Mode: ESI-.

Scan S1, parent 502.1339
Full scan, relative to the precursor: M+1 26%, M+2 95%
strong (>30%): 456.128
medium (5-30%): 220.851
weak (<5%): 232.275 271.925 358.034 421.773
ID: Losses from the precursor: CH2O2 to 456.128. No formula scored well. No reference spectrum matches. It comes off at 1176 s. CE 25.

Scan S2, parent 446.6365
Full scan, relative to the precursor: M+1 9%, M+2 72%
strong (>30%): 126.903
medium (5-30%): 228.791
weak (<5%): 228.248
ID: Likely inorganic or metal-containing ion. Confidence 0.65. It comes off at 1178 s. CE 25.

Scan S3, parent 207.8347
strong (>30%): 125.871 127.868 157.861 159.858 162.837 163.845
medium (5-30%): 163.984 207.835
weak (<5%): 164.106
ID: Likely inorganic or metal-containing ion. Confidence 0.80. It comes off at 1178 s. CE 25.

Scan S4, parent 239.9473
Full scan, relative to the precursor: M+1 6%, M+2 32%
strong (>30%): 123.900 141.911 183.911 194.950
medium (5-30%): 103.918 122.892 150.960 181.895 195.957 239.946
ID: Likely inorganic or metal-containing ion. Confidence 0.80. It comes off at 1179 s. CE 25.

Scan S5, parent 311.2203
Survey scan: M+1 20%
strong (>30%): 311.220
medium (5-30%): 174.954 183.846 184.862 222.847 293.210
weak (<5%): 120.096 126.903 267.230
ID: Tentatively the lipid FA 18:2;O2 (C18H32O4, [M-H]-). It comes off at 1179 s. CE 25.

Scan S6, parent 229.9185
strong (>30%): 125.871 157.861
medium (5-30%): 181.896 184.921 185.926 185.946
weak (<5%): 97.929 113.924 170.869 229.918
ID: Likely inorganic or metal-containing ion. Confidence 0.80. The spectrum may be mixed. It comes off at 1180 s. CE 25.

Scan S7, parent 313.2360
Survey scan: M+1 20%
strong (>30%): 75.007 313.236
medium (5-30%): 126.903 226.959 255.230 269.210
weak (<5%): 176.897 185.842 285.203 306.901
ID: Best ion formula, uncertain: C18H33O4-. This scan alone may not settle the call. It comes off at 1181 s. CE 25.

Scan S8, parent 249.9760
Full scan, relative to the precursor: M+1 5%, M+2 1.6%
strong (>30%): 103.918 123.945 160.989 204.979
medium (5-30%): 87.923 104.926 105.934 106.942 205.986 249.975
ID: Likely inorganic or metal-containing ion. Confidence 0.80. It comes off at 1181 s. CE 25.

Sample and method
Organism: Mus musculus
MS platform: Thermo Q Exactive Plus Orbitrap
Preparation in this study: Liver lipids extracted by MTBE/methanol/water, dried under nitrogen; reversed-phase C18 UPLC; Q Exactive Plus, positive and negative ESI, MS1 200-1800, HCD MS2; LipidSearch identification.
Method: negative mode, reversed phase C18
Time: 16 weeks
Treatment: high-fat diet
Genotype: wild type
Material: liver
Study: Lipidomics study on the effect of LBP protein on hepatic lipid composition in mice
